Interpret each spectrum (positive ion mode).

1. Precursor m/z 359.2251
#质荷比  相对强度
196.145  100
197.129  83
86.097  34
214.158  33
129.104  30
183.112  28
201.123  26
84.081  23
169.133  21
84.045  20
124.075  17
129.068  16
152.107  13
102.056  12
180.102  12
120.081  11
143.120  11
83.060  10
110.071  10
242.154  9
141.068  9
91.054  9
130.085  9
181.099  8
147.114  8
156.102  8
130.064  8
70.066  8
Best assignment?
Low-mass fragments fit 156.102 C8H14NO2+, 152.107 C9H14NO+, 120.081 C8H10N+, 91.054 C7H7+, 86.097 C5H12N+, 84.081 C5H10N+. Elutes at 160 s.

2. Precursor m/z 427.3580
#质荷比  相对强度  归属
165.092  100  C10H13O2+
285.241  76
151.075  36  C9H11O2+
81.071  27  C6H9+
286.245  18
254.256  17
Annotation?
Tentative composition C29H47O2+. A better scan would help confirm this. Elutes at 357 s.
Candidates for C29H46O2 [M+H]+, with the chance of each: CC(C)=CCCC(C)=CCCC(C)CCCC1(C)CCc2c(C)c(O)c(C)c(C)c2O1, p=12% | CCCCCC=CCC=CCCCCCCCC1(C)CCc2cc(O)c(C)c(C)c2O1, p=10% | something else, p=78%

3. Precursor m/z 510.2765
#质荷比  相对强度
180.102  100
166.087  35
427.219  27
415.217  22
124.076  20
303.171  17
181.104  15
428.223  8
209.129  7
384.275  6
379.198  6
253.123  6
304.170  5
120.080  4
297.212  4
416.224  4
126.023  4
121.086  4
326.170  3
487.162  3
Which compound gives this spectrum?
Low-mass fragments fit 166.087 C9H12NO2+, 124.076 C7H10NO+. Elutes at 246 s.

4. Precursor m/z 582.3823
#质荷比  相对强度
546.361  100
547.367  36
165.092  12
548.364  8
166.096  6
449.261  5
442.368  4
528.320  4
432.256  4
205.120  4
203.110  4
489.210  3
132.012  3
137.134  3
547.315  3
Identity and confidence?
Precursor loses 2 H2O to 546.361. Low-mass fragments fit 165.092 C10H13O2+. Elutes at 361 s.

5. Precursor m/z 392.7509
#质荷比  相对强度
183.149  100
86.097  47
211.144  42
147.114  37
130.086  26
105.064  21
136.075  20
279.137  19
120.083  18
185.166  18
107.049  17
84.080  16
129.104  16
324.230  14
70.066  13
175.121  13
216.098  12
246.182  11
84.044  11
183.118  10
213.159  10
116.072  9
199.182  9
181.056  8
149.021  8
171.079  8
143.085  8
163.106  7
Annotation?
Low-mass fragments fit 143.085 C11H11+, 130.086 C6H12NO2+, 107.049 C7H7O+, 86.097 C5H12N+, 84.080 C5H10N+, 84.044 C4H6NO+. Elutes at 171 s.

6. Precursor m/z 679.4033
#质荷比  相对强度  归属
503.371  100  C29H52NaO5+
504.374  44
485.360  33  C29H50NaO4+
486.360  12
617.184  8
487.362  7
679.410  6  C35H60NaO11+ precursor
505.380  5
165.089  4  C8H14NaO2+
What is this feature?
C35H60NaO11+; most likely C35H60O11 as [M+Na]+. No structure assigned. Elutes at 356 s.

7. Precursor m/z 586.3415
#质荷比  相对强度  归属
532.311  100  C30H46NO5S+ (3 H2O lost)
586.341  43  C30H52NO8S+ precursor
550.319  41  C30H48NO6S+ (2 H2O lost)
253.196  38  C19H25+
533.315  31
122.026  29  C3H8NO2S+
343.166  24
568.332  22  C30H50NO7S+ (H2O lost)
551.323  18
514.305  17
281.226  16  C21H29+
427.215  15  C22H35O6S+
393.284  14  C20H41O7+
443.269  11  C23H41NO5S+•
515.297  11
534.310  11  C26H48NO8S+ (C4H4 lost)
409.205  11  C22H33O5S+
211.147  10
445.229  10
444.261  10  C22H38NO8+
185.133  9  C14H17+
353.247  9
254.200  9
159.116  9  C12H15+
349.290  9
558.012  8
464.221  8
507.179  8
What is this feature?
C30H52NO8S+; most likely C30H51NO8S as [M+H]+. No structure assigned. Elutes at 271 s.

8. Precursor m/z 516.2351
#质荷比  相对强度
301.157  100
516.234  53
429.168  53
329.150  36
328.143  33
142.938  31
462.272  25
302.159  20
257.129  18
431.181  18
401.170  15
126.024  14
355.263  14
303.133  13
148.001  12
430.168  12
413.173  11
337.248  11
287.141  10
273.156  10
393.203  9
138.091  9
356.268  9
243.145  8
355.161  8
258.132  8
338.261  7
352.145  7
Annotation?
Low-mass fragments fit 138.091 C8H12NO+. Elutes at 265 s.

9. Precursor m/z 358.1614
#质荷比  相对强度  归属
277.118  100  C14H17N2O4+ (CH7NO3 lost)
225.124  34  C11H17N2O3+
121.065  33  C8H9O+
340.151  31  C15H22N3O6+ (H2O lost)
231.117  23
162.094  21
132.102  20  C6H14NO2+
219.113  20  C12H15N2O2+
207.115  20
233.090  19
190.086  18  C11H12NO2+
218.082  18  C12H12NO3+
86.098  17
265.119  17  C13H17N2O4+ (C2H7NO3 lost)
223.107  16  C11H15N2O3+
251.140  15  C13H19N2O3+
179.120  14
128.071  13  C6H10NO2+
130.086  13  C6H12NO2+
195.075  13
192.065  13  C10H10NO3+
84.081  13  C5H10N+
323.122  13
294.148  12
82.063  10
269.117  10
150.056  10
122.067  10
What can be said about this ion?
C15H24N3O7+; most likely C15H23N3O7 as [M+H]+. No structure assigned. Class: Carboxylic acids and derivatives. Elutes at 23 s.

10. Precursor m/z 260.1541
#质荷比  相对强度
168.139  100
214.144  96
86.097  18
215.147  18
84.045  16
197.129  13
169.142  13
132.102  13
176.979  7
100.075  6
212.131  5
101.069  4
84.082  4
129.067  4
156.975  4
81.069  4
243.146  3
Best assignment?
Low-mass fragments fit 168.139 C10H18NO+, 86.097 C5H12N+. Elutes at 47 s.

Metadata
Species: Acinonyx jubatus
Mass spectrometer: maXis
Run details: time: revert; health: healthy; method: C18 positive ESI maXis; material: feces
Dataset: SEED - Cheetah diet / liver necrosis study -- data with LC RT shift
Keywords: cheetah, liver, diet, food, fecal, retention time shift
